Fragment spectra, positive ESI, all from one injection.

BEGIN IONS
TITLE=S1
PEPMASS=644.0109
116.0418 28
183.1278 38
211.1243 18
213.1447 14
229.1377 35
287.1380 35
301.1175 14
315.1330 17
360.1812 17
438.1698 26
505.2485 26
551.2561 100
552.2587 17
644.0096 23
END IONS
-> Unknown. Retention time: 240 s.

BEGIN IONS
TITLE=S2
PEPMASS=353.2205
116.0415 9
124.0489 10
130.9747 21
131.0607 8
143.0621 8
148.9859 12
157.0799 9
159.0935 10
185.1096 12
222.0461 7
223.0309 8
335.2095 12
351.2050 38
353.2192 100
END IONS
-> Losses from the precursor: H2O to 335.2095. By mass alone: 131.0607 C8H7N2+. Retention time: 249 s.

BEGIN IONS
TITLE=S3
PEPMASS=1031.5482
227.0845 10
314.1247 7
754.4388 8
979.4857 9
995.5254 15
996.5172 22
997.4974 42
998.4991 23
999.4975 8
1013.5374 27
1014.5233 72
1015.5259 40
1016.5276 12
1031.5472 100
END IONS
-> Losses from the precursor: H2O to 1013.5374, 2 H2O to 995.5254. Retention time: 244 s.

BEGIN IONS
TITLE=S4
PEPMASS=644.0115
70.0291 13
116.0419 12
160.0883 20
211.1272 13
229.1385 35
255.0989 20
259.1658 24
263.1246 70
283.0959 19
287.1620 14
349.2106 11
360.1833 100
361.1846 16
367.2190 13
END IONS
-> By mass alone: 70.0291 C3H4NO+. Retention time: 235 s.

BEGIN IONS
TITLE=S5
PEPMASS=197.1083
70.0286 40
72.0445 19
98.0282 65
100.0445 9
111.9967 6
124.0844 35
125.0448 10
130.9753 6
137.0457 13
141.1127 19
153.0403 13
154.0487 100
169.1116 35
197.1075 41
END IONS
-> Not annotated. Retention time: 239 s.

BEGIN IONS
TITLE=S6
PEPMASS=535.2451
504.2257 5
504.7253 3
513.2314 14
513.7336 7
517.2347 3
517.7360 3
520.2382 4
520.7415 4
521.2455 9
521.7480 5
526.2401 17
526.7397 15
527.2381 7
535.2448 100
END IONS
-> Losses from the precursor: H2O to 517.2347. Retention time: 247 s.

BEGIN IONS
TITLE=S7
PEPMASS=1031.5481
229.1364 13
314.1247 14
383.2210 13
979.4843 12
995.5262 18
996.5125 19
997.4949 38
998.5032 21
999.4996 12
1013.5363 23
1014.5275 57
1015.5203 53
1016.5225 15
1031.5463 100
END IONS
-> Tentative composition C54H71N12O9+. This ion alone may not settle the call. Retention time: 250 s.
Peak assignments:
  314.1247 C15H16N5O3+
  383.2210 C24H31O4+
  995.5262 C54H67N12O7+ (loss of 2 H2O)
  996.5125 C54H66N11O8+ (loss of H2O + NH3)
  998.5032 C54H66N10O9+•
  1013.5363 C54H69N12O8+ (loss of H2O)
  1031.5463 C54H71N12O9+ (precursor)

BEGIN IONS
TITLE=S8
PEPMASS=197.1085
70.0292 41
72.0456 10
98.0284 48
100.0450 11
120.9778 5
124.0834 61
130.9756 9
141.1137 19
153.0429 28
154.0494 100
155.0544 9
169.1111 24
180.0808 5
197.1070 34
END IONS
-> Unknown. Retention time: 236 s.

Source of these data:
Source given for the study: Skin microbe isolates
MS platform: impact HD
Run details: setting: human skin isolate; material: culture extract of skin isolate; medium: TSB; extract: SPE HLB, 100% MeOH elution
Data set: Human Skin Microbiome Isolates
